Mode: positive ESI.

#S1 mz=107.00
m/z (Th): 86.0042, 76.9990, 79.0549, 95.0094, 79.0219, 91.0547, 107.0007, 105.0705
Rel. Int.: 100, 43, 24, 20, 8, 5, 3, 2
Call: No formula scored well. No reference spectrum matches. It comes off at 32 s.

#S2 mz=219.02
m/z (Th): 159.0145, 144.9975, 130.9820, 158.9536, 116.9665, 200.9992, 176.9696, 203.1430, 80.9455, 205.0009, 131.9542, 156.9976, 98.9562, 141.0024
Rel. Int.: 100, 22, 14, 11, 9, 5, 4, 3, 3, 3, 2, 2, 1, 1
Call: Probably not a sample metabolite as such: calcium adduct ion, CaC9H9NO3+. It comes off at 33 s.

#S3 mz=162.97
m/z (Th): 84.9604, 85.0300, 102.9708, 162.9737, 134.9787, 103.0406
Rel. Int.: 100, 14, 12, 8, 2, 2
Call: Likely inorganic or metal-containing ion. It comes off at 33 s.

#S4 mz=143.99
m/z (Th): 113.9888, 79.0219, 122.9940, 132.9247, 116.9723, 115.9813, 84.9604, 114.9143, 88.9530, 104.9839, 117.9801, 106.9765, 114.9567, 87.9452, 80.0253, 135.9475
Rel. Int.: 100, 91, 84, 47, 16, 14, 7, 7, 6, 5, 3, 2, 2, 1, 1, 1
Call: Likely inorganic or metal-containing ion. This scan alone may not settle the call. It comes off at 34 s.

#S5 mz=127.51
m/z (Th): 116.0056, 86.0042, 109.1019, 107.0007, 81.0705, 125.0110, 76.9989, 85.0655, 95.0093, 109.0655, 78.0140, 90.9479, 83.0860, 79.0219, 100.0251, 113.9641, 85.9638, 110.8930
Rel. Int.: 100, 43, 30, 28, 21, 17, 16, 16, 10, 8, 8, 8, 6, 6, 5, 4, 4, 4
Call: No formula scored well. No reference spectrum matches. It comes off at 35 s.

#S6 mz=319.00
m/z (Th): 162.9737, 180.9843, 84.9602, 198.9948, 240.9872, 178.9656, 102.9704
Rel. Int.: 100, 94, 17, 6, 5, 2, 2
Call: Likely inorganic or metal-containing ion. It comes off at 35 s.

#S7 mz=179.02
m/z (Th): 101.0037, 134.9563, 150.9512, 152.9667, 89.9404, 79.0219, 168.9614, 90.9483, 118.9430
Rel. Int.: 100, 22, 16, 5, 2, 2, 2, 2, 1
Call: Likely inorganic or metal-containing ion. It comes off at 36 s.

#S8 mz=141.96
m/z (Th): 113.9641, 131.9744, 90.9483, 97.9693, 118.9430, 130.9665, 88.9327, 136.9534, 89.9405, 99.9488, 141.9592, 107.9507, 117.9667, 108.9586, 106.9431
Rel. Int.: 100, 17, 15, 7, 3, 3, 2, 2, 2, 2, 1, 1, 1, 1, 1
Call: Likely inorganic or metal-containing ion. It comes off at 37 s.

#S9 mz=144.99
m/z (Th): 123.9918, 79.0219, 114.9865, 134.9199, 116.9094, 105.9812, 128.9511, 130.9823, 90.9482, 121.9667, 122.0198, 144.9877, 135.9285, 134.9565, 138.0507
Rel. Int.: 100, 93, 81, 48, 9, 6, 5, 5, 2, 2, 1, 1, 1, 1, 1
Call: Likely inorganic or metal-containing ion. This scan alone may not settle the call. It comes off at 37 s.

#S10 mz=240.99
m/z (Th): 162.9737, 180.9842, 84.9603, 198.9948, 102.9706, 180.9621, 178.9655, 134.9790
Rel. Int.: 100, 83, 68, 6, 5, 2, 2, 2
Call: Likely inorganic or metal-containing ion. It comes off at 37 s.

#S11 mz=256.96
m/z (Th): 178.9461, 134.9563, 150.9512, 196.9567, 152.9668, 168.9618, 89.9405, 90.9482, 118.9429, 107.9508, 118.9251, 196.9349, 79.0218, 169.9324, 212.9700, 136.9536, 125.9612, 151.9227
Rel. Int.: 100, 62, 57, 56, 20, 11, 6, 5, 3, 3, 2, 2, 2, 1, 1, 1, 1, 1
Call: Likely inorganic or metal-containing ion. It comes off at 38 s.

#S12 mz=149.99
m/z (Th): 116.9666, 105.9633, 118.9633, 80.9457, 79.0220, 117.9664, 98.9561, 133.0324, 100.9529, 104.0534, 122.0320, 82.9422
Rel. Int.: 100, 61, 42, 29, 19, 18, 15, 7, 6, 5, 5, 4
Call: Likely inorganic or metal-containing ion. It comes off at 38 s.

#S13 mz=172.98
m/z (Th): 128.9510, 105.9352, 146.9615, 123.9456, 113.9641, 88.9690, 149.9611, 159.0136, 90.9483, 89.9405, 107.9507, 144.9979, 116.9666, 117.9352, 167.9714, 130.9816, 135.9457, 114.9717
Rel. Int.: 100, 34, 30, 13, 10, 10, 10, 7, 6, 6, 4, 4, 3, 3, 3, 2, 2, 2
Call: Likely inorganic or metal-containing ion. It comes off at 38 s.

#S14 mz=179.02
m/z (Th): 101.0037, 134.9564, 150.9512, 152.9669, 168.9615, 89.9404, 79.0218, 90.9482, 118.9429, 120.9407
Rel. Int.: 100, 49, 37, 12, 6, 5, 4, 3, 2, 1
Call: Likely inorganic or metal-containing ion. It comes off at 42 s.

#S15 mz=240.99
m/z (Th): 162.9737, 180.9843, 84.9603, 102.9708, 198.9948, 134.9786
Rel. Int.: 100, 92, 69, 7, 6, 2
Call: Likely inorganic or metal-containing ion. It comes off at 43 s.

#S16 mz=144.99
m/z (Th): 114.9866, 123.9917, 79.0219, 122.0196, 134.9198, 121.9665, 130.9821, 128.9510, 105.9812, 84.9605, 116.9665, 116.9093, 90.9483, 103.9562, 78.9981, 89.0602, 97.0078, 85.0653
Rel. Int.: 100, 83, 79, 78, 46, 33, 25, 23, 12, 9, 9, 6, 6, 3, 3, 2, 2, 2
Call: Likely inorganic or metal-containing ion. This scan alone may not settle the call. It comes off at 43 s.

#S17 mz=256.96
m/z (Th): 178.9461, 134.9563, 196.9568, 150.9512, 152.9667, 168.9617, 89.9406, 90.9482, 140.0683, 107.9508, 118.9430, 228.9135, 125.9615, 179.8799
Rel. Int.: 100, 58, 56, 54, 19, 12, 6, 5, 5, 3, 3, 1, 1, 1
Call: Likely inorganic or metal-containing ion. It comes off at 44 s.

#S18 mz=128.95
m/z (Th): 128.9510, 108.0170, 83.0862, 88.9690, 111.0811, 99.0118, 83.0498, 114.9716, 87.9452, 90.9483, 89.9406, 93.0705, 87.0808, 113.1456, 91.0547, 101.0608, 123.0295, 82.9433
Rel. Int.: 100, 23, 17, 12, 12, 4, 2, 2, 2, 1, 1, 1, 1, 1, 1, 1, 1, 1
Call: No formula scored well. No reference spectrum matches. It comes off at 45 s.

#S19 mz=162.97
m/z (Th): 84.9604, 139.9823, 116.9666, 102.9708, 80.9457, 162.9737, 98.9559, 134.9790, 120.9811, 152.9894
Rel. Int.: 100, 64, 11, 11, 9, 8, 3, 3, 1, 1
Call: Likely inorganic or metal-containing ion. It comes off at 45 s.

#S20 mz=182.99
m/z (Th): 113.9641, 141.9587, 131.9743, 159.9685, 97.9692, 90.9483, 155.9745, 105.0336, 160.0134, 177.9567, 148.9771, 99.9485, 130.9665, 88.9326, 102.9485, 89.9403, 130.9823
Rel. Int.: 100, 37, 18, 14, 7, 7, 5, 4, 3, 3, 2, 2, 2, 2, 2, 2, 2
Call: Likely inorganic or metal-containing ion. It comes off at 45 s.

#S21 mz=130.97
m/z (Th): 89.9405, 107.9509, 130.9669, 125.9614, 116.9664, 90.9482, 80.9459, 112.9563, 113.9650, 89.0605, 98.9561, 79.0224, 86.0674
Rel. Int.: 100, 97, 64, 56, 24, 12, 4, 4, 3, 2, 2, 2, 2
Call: Likely inorganic or metal-containing ion. It comes off at 45 s.

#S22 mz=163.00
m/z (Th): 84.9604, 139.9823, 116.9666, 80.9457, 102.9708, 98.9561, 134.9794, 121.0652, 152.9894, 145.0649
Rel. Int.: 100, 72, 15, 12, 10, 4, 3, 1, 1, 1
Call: Likely inorganic or metal-containing ion. It comes off at 45 s.

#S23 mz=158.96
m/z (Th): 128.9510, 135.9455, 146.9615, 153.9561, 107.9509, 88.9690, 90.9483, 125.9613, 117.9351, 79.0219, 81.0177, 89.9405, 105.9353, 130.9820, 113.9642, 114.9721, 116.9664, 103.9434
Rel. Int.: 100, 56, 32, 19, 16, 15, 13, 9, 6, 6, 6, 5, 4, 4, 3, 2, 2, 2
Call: Likely inorganic or metal-containing ion. It comes off at 46 s.

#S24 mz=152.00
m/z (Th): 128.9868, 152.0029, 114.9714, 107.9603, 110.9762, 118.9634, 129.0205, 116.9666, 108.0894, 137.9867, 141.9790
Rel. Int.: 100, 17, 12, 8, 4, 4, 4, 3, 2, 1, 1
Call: Likely inorganic or metal-containing ion. It comes off at 46 s.

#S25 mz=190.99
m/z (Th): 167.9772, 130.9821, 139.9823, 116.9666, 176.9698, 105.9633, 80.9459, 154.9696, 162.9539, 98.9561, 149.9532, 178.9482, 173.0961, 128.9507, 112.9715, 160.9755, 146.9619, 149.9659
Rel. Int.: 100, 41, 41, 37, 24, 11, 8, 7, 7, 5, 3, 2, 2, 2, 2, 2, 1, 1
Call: Likely inorganic or metal-containing ion. It comes off at 47 s.

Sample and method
MS platform: Q Exactive
Dose: 10 nM
Method: Q Exactive
Run type: standard
Material: mixture of 137 standard compounds
Project: 137 Standarts QE No Background
